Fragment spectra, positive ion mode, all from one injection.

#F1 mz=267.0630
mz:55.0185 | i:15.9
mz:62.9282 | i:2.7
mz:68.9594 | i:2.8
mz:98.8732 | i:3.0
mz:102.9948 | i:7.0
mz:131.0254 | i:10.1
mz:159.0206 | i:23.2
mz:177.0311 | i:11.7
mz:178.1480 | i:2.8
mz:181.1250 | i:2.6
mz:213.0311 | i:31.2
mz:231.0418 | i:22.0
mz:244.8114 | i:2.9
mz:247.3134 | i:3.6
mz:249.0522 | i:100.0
Tentatively 3-[bis(2-carboxyethyl)phosphoryl]propanoic acid, O=C(O)CCP(=O)(CCC(=O)O)CCC(=O)O (C9H15O7P, [M+H]+). Class: Carboxylic acids and derivatives. Estimated probability 0.55. Eluted at 5.1 min.
Candidates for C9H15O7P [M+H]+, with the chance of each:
- 3-[bis(2-carboxyethyl)phosphoryl]propanoic acid, O=C(O)CCP(=O)(CCC(=O)O)CCC(=O)O 0.55
- none of these 0.45
Peak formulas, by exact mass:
- m/z 249.0522 C9H14O6P+ loss of H2O
- m/z 231.0418 C9H12O5P+ loss of 2 H2O
- m/z 213.0311 C9H10O4P+ loss of 3 H2O
- m/z 177.0311 C6H10O4P+ loss of C3H6O3
- m/z 159.0206 C6H8O3P+
- m/z 55.0185 C3H3O+

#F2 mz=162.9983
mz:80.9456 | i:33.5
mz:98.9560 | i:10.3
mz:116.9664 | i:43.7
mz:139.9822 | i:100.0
Reads as inorganic or metal-containing ion. Estimated probability 0.80. Eluted at 4.9 min.

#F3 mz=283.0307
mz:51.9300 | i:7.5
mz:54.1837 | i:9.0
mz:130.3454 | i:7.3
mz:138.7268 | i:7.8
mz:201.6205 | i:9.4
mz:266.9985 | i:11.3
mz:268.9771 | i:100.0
Reads as inorganic or metal-containing ion. This scan alone may not settle the call. Estimated probability 0.78. Eluted at 4.4 min.

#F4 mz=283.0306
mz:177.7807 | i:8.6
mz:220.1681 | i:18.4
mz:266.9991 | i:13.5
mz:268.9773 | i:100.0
Reads as inorganic or metal-containing ion. Estimated probability 0.65. Eluted at 4.7 min.

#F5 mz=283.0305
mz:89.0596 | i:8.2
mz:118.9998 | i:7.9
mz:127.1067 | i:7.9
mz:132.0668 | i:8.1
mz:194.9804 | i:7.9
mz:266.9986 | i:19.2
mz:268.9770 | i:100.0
Reads as inorganic or metal-containing ion. This scan alone may not settle the call. Estimated probability 0.78. Eluted at 3.8 min.

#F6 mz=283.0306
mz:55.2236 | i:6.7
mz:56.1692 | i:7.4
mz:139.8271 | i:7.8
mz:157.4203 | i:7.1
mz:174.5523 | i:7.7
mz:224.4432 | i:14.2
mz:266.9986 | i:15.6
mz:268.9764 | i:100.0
Reads as inorganic or metal-containing ion. This scan alone may not settle the call. Estimated probability 0.78. Eluted at 3.9 min.

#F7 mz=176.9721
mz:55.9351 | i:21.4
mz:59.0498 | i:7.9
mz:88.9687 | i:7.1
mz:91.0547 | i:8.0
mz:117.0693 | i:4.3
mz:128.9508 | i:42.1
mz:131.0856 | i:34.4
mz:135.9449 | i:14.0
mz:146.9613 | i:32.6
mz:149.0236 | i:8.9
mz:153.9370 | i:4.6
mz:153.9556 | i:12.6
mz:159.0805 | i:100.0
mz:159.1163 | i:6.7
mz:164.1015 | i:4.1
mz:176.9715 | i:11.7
Reads as iron adduct ion (FeC3H7NO4+). Estimated probability 0.76. Eluted at 5.7 min.

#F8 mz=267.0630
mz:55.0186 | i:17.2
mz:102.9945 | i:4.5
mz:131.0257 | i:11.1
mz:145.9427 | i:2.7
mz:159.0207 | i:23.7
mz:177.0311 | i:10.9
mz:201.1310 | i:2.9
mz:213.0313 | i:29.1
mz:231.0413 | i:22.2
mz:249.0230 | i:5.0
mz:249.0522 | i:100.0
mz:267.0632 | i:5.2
Tentatively 3-[bis(2-carboxyethyl)phosphoryl]propanoic acid, O=C(O)CCP(=O)(CCC(=O)O)CCC(=O)O (C9H15O7P, [M+H]+). Class: Carboxylic acids and derivatives. Estimated probability 0.55. Eluted at 4.7 min.
Candidates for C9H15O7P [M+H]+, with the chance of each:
- 3-[bis(2-carboxyethyl)phosphoryl]propanoic acid, O=C(O)CCP(=O)(CCC(=O)O)CCC(=O)O 0.55
- none of these 0.45
Peak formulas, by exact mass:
- m/z 267.0632 C9H16O7P+ precursor
- m/z 249.0522 C9H14O6P+ loss of H2O
- m/z 213.0313 C9H10O4P+ loss of 3 H2O
- m/z 177.0311 C6H10O4P+ loss of C3H6O3
- m/z 159.0207 C6H8O3P+
- m/z 55.0186 C3H3O+

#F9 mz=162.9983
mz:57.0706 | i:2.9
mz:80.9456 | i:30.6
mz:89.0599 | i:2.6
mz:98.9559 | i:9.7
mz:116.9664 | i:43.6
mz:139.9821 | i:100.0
Reads as inorganic or metal-containing ion. Estimated probability 0.80. Eluted at 4.1 min.

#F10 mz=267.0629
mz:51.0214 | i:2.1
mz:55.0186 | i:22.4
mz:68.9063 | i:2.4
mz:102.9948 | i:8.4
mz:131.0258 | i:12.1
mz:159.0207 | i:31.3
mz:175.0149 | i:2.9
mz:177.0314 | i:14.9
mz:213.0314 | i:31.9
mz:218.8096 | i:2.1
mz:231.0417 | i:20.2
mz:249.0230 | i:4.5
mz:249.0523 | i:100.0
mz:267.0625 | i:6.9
Tentatively 3-[bis(2-carboxyethyl)phosphoryl]propanoic acid, O=C(O)CCP(=O)(CCC(=O)O)CCC(=O)O (C9H15O7P, [M+H]+). Class: Carboxylic acids and derivatives. Estimated probability 0.55. Eluted at 3.5 min.
Candidates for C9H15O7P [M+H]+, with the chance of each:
- 3-[bis(2-carboxyethyl)phosphoryl]propanoic acid, O=C(O)CCP(=O)(CCC(=O)O)CCC(=O)O 0.55
- none of these 0.45
Peak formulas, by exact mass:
- m/z 267.0625 C9H16O7P+ precursor
- m/z 249.0523 C9H14O6P+ loss of H2O
- m/z 231.0417 C9H12O5P+ loss of 2 H2O
- m/z 213.0314 C9H10O4P+ loss of 3 H2O
- m/z 177.0314 C6H10O4P+ loss of C3H6O3
- m/z 159.0207 C6H8O3P+
- m/z 55.0186 C3H3O+

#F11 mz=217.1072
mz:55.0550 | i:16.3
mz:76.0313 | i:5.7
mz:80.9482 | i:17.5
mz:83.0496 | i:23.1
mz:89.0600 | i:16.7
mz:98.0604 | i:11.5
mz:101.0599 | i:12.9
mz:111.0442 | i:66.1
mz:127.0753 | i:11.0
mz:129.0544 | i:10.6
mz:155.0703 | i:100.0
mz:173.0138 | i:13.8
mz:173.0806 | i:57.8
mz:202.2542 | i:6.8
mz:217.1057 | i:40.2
Ion C10H17O5+, likely [M+H]+ of C10H16O5; structure open. Estimated probability 0.78. Eluted at 3.8 min.
Candidates, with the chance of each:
- Lactone G (AA-DEG), O=C1CCCCC(=O)OCCOCCO1 as [M+H]+ 0.30
- bis(2-hydroxyethyl) hexanedioate, O=C(CCCCC(=O)OCCO)OCCO as [M+H-H2O]+ 0.17
- none of these 0.53
Peak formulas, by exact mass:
- m/z 217.1057 C10H17O5+ precursor
- m/z 173.0806 C8H13O4+ loss of C2H4O
- m/z 155.0703 C8H11O3+ loss of C2H6O2
- m/z 129.0544 C6H9O3+ loss of C4H8O2
- m/z 127.0753 C7H11O2+ loss of C3H6O3
- m/z 111.0442 C6H7O2+
- m/z 101.0599 C5H9O2+
- m/z 89.0600 C4H9O2+
- m/z 83.0496 C5H7O+
- m/z 55.0550 C4H7+

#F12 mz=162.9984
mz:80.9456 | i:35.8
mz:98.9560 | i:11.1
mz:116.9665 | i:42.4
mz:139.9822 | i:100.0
Reads as inorganic or metal-containing ion. Estimated probability 0.80. Eluted at 5.5 min.

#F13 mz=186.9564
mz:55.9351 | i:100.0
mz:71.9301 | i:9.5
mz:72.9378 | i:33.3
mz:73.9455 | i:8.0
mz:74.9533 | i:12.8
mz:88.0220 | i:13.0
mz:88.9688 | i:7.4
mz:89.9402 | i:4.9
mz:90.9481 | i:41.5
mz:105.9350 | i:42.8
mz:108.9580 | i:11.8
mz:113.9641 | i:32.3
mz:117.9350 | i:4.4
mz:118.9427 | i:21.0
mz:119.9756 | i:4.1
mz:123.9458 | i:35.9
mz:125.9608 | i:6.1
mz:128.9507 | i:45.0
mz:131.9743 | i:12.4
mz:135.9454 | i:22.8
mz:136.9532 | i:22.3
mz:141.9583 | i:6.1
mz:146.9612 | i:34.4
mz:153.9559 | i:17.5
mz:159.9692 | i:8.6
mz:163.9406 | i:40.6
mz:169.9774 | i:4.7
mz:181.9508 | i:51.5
Reads as inorganic or metal-containing ion. Estimated probability 0.80. Eluted at 4.5 min.

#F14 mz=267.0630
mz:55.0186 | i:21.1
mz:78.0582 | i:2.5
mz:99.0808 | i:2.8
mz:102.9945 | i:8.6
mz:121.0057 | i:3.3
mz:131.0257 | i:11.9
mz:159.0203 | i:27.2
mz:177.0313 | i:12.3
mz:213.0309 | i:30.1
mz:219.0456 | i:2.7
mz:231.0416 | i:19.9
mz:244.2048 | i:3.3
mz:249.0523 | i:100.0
Tentatively 3-[bis(2-carboxyethyl)phosphoryl]propanoic acid, O=C(O)CCP(=O)(CCC(=O)O)CCC(=O)O (C9H15O7P, [M+H]+). Class: Carboxylic acids and derivatives. Estimated probability 0.55. Eluted at 4.0 min.
Candidates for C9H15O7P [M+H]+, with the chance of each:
- 3-[bis(2-carboxyethyl)phosphoryl]propanoic acid, O=C(O)CCP(=O)(CCC(=O)O)CCC(=O)O 0.55
- none of these 0.45
Peak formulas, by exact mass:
- m/z 249.0523 C9H14O6P+ loss of H2O
- m/z 231.0416 C9H12O5P+ loss of 2 H2O
- m/z 213.0309 C9H10O4P+ loss of 3 H2O
- m/z 177.0313 C6H10O4P+ loss of C3H6O3
- m/z 159.0203 C6H8O3P+
- m/z 55.0186 C3H3O+

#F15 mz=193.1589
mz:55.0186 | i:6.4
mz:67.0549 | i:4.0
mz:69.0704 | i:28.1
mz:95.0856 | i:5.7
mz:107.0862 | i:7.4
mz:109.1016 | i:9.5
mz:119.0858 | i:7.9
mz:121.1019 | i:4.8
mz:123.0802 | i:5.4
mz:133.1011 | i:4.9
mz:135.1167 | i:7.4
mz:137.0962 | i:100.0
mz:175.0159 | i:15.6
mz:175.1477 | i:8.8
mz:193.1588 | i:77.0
Tentatively Ionone, CC(=O)C=CC1C(C)=CCCC1(C)C (C13H20O, [M+H]+). Estimated probability 0.54. Eluted at 5.9 min.
Candidates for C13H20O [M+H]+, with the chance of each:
- Ionone, CC(=O)C=CC1C(C)=CCCC1(C)C 0.54
- Cycloionone, CC1=CC=C2C(C)(C)CCCC2(C)O1 0.06
- none of these 0.40
Peak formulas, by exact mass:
- m/z 193.1588 C13H21O+ precursor
- m/z 175.1477 C13H19+ loss of H2O
- m/z 137.0962 C9H13O+ loss of C4H8
- m/z 135.1167 C10H15+ loss of C3H6O
- m/z 133.1011 C10H13+ loss of C3H8O
- m/z 123.0802 C8H11O+ loss of C5H10
- m/z 121.1019 C9H13+ loss of C4H8O
- m/z 119.0858 C9H11+ loss of C4H10O
- m/z 109.1016 C8H13+ loss of C5H8O
- m/z 107.0862 C8H11+ loss of C5H10O
- m/z 95.0856 C7H11+ loss of C6H10O
- m/z 69.0704 C5H9+
- m/z 67.0549 C5H7+
- m/z 55.0186 C3H3O+

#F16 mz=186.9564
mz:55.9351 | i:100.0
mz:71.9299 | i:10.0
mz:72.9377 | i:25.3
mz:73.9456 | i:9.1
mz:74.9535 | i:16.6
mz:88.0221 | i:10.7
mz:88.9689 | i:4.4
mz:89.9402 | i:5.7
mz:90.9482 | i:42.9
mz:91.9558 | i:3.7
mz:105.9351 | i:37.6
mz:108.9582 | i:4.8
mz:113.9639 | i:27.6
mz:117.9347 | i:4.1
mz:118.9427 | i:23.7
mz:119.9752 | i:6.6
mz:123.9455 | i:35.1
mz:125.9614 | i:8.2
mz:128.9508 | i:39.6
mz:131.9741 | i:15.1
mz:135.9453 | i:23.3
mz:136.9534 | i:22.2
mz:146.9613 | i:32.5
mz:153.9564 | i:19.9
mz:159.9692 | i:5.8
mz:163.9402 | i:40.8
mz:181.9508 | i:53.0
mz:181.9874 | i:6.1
Reads as inorganic or metal-containing ion. Estimated probability 0.80. Eluted at 5.3 min.

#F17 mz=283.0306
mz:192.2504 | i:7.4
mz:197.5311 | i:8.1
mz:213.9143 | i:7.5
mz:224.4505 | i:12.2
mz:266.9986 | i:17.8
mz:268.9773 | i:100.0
Reads as inorganic or metal-containing ion. This scan alone may not settle the call. Estimated probability 0.78. Eluted at 4.9 min.

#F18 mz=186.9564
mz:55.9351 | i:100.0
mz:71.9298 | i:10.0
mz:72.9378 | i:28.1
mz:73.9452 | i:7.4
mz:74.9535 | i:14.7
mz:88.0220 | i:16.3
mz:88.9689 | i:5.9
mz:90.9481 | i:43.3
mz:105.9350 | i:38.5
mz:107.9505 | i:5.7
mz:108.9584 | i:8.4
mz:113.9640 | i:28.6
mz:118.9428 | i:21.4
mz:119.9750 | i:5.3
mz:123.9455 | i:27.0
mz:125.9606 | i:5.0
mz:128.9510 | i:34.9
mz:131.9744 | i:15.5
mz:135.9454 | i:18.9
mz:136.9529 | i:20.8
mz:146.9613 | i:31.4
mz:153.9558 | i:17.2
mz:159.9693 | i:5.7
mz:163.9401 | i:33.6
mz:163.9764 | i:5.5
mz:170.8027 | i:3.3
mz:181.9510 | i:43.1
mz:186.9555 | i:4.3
Reads as inorganic or metal-containing ion. Estimated probability 0.80. Eluted at 3.6 min.

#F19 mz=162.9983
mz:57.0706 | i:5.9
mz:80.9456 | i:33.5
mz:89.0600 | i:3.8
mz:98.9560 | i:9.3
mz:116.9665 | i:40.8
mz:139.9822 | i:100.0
Reads as inorganic or metal-containing ion. Estimated probability 0.80. Eluted at 3.7 min.

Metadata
MS platform: Q Exactive HF
Run details: run type: blank
Study: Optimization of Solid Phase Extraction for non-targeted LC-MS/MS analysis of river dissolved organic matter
